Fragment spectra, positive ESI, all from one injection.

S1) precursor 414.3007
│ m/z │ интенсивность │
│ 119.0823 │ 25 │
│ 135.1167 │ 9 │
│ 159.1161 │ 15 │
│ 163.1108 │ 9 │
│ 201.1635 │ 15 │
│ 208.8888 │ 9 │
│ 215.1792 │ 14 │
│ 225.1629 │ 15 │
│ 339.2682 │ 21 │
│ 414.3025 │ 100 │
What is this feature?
Precursor loses C2H5NO2 to 339.2682. Small ions: 163.1108 C11H15O+, 159.1161 C12H15+, 135.1167 C10H15+. Formula: undetermined. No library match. RT 10.0 min.

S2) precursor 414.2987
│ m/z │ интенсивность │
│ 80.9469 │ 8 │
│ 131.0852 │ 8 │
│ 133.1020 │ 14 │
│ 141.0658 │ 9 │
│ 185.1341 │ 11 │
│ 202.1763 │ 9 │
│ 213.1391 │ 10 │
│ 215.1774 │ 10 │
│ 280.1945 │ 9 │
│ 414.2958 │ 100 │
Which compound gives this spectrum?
The ion is C26H40NO3+. This scan alone may not settle the call. RT 10.0 min.

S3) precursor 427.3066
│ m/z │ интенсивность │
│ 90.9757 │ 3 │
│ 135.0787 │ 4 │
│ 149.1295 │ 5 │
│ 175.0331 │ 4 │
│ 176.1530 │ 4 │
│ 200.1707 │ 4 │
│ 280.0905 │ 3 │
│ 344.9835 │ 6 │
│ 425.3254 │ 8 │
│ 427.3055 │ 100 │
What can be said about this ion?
Tentative composition C25H39N4O2+. This scan alone may not settle the call. RT 10.0 min.

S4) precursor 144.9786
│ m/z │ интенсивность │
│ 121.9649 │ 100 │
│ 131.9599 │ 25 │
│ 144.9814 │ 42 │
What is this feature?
Likely inorganic or metal-containing ion. RT 10.1 min.

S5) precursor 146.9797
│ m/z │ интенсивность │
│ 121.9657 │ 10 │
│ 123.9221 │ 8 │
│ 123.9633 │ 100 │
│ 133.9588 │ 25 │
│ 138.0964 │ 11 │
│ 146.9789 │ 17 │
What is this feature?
Likely inorganic or metal-containing ion. RT 10.1 min.

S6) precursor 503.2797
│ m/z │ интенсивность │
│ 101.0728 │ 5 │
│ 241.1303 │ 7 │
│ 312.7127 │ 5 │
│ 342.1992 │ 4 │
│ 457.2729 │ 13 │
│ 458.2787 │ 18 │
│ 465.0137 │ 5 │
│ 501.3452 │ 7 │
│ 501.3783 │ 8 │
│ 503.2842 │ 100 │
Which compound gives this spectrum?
Precursor loses CH2O2 to 457.2729. Formula: undetermined. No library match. RT 10.1 min.

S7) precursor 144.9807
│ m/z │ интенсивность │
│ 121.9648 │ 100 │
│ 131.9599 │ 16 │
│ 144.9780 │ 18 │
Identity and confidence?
Likely inorganic or metal-containing ion. RT 10.1 min.

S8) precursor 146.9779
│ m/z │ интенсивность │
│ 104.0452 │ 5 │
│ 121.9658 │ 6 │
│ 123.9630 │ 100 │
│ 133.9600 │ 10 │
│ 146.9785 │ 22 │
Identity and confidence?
Likely inorganic or metal-containing ion. RT 10.2 min.

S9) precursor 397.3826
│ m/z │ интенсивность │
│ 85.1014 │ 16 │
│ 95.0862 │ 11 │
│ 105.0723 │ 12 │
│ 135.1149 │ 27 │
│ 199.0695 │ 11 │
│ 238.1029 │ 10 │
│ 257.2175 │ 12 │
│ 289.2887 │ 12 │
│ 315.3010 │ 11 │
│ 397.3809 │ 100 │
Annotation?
Tentative composition C29H49+. RT 10.2 min.

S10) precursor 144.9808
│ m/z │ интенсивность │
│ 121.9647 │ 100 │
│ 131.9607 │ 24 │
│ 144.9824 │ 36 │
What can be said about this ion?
Likely inorganic or metal-containing ion. RT 10.2 min.

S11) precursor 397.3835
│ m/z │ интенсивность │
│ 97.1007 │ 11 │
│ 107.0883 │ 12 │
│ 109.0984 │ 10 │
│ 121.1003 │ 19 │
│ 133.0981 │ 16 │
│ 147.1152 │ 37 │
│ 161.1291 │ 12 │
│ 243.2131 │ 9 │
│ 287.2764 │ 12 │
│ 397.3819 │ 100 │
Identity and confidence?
Tentative composition C29H49+. RT 10.2 min.

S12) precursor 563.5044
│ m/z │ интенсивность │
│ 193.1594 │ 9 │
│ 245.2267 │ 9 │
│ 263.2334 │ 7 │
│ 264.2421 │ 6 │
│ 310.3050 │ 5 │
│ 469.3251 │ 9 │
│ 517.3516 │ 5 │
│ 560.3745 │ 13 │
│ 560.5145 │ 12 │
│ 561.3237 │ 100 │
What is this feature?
The ion is C36H67O4+. This scan alone may not settle the call. Some main peaks are unassigned, so the spectrum may be mixed. RT 10.3 min.

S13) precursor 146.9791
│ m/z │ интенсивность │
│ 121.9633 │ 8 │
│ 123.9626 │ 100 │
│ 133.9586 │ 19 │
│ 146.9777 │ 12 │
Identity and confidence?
Likely inorganic or metal-containing ion. RT 10.3 min.

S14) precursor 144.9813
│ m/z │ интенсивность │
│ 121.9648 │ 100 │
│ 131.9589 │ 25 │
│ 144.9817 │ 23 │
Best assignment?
Tentative composition C2H7ClO3P+. This scan alone may not settle the call. Some main peaks are unassigned, so the spectrum may be mixed. RT 10.3 min.

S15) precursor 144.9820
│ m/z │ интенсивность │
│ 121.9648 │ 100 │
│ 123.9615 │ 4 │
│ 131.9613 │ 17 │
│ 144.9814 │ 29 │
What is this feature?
Likely inorganic or metal-containing ion. RT 10.3 min.

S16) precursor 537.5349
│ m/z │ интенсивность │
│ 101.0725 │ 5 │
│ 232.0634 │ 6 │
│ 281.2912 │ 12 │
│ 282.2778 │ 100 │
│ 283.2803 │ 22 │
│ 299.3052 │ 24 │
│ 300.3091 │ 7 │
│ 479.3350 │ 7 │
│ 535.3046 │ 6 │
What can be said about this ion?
Likely formula C34H68N2O2 ([M+H]+, ion C34H69N2O2+). This scan alone may not settle the call. RT 10.4 min.
Fragment ions: 299.3052 C18H39N2O+; 282.2778 C18H36NO+; 281.2912 C18H37N2+
Candidates for C34H68N2O2 [M+H]+, with the chance of each: N-[2-(hexadecanoylamino)ethyl]hexadecanamide, CCCCCCCCCCCCCCCC(=O)NCCNC(=O)CCCCCCCCCCCCCCC: 0.45; not listed: 0.55

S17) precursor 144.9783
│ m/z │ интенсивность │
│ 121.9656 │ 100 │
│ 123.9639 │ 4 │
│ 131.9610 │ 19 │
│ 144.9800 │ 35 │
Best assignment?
Likely inorganic or metal-containing ion. This scan alone may not settle the call. RT 10.4 min.

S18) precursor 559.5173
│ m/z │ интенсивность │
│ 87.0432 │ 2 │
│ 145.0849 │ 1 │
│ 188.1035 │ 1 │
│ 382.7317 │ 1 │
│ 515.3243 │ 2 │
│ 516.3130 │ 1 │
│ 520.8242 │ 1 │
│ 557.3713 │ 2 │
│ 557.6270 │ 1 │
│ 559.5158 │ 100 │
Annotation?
Tentative composition C34H68N2NaO2+. Another ion of the same compound would help confirm this. RT 10.4 min.

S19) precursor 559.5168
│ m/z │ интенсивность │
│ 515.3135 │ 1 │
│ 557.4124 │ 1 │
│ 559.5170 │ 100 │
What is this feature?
The ion is C34H68N2NaO2+. Another ion of the same compound would help confirm this. RT 10.4 min.

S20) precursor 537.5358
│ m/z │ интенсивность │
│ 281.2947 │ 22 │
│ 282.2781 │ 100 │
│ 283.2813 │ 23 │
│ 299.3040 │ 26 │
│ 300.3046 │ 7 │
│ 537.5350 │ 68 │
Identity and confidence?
Tentatively N-[2-(hexadecanoylamino)ethyl]hexadecanamide, CCCCCCCCCCCCCCCC(=O)NCCNC(=O)CCCCCCCCCCCCCCC or a related isomer (C34H68N2O2, [M+H]+). Likely class: Fatty Acyls. RT 10.4 min.
Fragment ions: 537.5350 C34H69N2O2+ precursor; 299.3040 C18H39N2O+; 282.2781 C18H36NO+; 281.2947 C18H37N2+
Candidates for C34H68N2O2 [M+H]+, with the chance of each: N-[2-(hexadecanoylamino)ethyl]hexadecanamide, CCCCCCCCCCCCCCCC(=O)NCCNC(=O)CCCCCCCCCCCCCCC: 0.67; not listed: 0.33

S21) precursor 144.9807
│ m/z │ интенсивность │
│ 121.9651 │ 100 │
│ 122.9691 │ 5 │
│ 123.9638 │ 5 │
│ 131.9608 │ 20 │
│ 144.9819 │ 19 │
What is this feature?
Likely inorganic or metal-containing ion. RT 10.4 min.

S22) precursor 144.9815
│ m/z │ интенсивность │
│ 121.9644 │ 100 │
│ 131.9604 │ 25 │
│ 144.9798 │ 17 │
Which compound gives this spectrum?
Likely inorganic or metal-containing ion. RT 10.4 min.

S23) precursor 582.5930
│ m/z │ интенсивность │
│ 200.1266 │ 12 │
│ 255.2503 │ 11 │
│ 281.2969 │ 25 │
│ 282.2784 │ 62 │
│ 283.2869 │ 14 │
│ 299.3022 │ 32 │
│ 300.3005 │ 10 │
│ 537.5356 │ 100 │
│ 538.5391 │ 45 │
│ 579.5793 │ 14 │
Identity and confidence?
Tentative composition C36H76N3O2+. This scan alone may not settle the call. RT 10.4 min.

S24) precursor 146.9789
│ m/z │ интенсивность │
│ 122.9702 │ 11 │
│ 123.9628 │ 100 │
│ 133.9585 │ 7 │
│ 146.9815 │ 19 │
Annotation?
Likely inorganic or metal-containing ion. RT 10.5 min.

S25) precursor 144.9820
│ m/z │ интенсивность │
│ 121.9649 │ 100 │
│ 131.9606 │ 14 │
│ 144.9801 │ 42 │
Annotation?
Likely inorganic or metal-containing ion. RT 10.5 min.

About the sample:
Species: Homo sapiens
Instrument: maXis
Study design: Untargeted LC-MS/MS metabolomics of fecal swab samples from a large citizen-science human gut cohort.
Clinical group: unhealthy (not otherwise specified)
Material: feces
Extract: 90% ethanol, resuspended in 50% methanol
Data set: AmericanGut3K dataset
